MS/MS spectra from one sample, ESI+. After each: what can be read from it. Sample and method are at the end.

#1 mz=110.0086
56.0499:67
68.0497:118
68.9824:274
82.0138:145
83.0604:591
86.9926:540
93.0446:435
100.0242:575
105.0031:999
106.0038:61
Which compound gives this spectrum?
Probably not a sample metabolite as such: magnesium adduct ion, MgC3H4NO2+. Elutes at 13 s.

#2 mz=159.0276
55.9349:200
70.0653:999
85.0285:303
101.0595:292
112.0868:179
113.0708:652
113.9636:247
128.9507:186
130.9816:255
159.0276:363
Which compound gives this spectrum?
Likely inorganic or metal-containing ion. A better scan would help confirm this. Elutes at 21 s.

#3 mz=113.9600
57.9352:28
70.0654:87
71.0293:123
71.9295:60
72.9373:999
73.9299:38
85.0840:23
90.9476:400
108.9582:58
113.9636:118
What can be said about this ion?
Likely inorganic or metal-containing ion. Elutes at 13 s.

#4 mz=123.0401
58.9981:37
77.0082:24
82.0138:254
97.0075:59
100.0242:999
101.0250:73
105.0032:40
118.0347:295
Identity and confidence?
Probably not a sample metabolite as such: magnesium adduct ion, MgC4H7N2O+. Elutes at 12 s.

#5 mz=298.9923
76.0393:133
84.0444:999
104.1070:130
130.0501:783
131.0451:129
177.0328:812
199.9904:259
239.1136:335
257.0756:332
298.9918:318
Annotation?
Small ions: 84.0444 C4H6NO+, 76.0393 C2H6NO2+. Often a marker: 84.0444 (glutamate or glutamine fragment); isomers are possible. Elutes at 18 s.

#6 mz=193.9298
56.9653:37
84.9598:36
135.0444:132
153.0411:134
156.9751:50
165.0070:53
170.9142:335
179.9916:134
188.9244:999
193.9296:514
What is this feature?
Likely inorganic or metal-containing ion. Elutes at 19 s.

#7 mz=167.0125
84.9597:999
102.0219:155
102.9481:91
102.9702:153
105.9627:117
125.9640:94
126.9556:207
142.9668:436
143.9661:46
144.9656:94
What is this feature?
Likely inorganic or metal-containing ion. Elutes at 13 s.

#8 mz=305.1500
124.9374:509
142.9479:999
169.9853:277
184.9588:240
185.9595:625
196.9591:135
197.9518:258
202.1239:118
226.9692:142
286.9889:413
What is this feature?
Not annotated. Elutes at 15 s.

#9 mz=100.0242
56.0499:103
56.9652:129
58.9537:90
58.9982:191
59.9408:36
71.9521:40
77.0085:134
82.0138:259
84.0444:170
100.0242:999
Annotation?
Mass differences fit H2O to 82.0138. Elutes at 15 s.

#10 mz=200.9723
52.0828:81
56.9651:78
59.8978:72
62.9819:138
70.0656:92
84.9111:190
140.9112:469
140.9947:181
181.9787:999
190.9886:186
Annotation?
Likely inorganic or metal-containing ion. A better scan would help confirm this. Elutes at 14 s.

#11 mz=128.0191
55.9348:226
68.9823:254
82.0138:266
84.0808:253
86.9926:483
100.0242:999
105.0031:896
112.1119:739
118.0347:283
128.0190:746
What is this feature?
Probably not a sample metabolite as such: magnesium adduct ion, MgC3H6NO3+. Elutes at 13 s.

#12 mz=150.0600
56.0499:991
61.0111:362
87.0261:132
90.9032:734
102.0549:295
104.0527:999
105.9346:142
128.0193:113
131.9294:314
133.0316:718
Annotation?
Small ions: 102.0549 C4H8NO2+, 56.0499 C3H6N+. Elutes at 20 s.

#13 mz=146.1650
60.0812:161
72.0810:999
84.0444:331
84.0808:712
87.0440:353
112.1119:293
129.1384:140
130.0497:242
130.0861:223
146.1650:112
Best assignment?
Mass differences fit NH3 to 129.1384. Likely spermidine, NCCCCNCCCN (C7H19N3, [M+H]+). Some main peaks are unassigned, so the spectrum may be mixed. Elutes at 14 s.

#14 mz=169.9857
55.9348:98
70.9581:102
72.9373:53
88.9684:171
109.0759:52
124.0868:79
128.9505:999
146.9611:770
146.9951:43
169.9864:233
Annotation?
Likely inorganic or metal-containing ion. Elutes at 18 s.

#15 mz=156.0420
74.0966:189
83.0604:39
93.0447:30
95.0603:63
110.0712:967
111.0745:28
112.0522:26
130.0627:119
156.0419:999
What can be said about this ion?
Likely inorganic or metal-containing ion. A better scan would help confirm this. Elutes at 14 s.

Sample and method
Sample origin: Mus musculus
Instrument: Q Exactive
Sample: method: C18 reverse phase, positive ESI, Q Exactive; sex: female; material: ovary; extract: methanol-water (1:1)
Title: ABX 3D Mouse Plates 17-21
